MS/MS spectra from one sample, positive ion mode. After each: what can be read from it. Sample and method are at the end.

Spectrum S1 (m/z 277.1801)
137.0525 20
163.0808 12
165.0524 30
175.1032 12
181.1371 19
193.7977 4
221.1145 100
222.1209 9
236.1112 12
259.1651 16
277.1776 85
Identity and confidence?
Best ion formula, uncertain: C17H25O3+. This scan alone may not settle the call. RT = 5.7 min

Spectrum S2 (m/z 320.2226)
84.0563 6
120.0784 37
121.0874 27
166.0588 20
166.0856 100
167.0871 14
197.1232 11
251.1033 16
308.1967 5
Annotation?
[M+H]+ of C19H29NO3, probably Phe-C10:0, CCCCCCCCCC(=O)NC(Cc1ccccc1)C(=O)O. Class: Carboxylic acids and derivatives. Estimated probability 0.75. RT = 5.7 min.
Peaks: 166.0856 = C9H12NO2+; 121.0874 = C5H13O3+
Ranked candidates for C19H29NO3 [M+H]+: Phe-C10:0, CCCCCCCCCC(=O)NC(Cc1ccccc1)C(=O)O, p=75%; none of these, p=25%

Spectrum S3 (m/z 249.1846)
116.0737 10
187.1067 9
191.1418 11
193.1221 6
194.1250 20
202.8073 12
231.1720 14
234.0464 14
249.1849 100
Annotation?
Best ion formula, uncertain: C16H25O2+. This scan alone may not settle the call. RT = 6.0 min

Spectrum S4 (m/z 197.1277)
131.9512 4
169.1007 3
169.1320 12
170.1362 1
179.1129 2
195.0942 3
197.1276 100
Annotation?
Best ion formula, uncertain: C10H17N2O2+. Estimated probability 0.59. RT = 6.0 min.
Peaks: 197.1276 = C10H17N2O2+ (precursor); 169.1320 = C9H17N2O+
Ranked candidates for C10H16N2O2 [M+H]+: 3-ethyl-1-(2-methylcyclopropyl)piperazine-2,5-dione, CCC1NC(=O)CN(C2CC2C)C1=O, p=14%; none of these, p=86%

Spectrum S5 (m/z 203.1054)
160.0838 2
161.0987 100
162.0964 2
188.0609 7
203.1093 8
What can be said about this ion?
The ion is C13H15O2+. This scan alone may not settle the call. Some main peaks are unassigned, so the spectrum may be mixed. RT = 6.1 min

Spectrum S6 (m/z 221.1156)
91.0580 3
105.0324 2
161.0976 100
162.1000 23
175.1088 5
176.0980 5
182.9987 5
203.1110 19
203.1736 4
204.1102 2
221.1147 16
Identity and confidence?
The ion is C13H17O3+. This scan alone may not settle the call. Estimated probability 0.95. RT = 6.1 min.
Peaks: 221.1147 = C13H17O3+ (precursor); 161.0976 = C11H13O+

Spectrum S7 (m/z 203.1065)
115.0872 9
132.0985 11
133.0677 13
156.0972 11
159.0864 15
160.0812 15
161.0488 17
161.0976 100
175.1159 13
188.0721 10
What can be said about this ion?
The ion is C13H15O2+. This scan alone may not settle the call. Estimated probability 0.98. RT = 6.1 min.
Peaks: 161.0976 = C11H13O+

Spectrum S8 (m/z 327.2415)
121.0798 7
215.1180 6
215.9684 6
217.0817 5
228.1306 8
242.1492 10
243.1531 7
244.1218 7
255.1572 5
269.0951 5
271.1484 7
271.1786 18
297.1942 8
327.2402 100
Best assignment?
Best ion formula, uncertain: C21H31N2O+. This scan alone may not settle the call. RT = 6.2 min

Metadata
Source: Staphylococcus haemolyticus
MS platform: maXis
Run details: medium: Tryptic Soy Broth; material: bacterial culture supernatant extract; setting: healthy human skin isolate; extract: methanol
Study: Staphylococcus healthy skin isolates
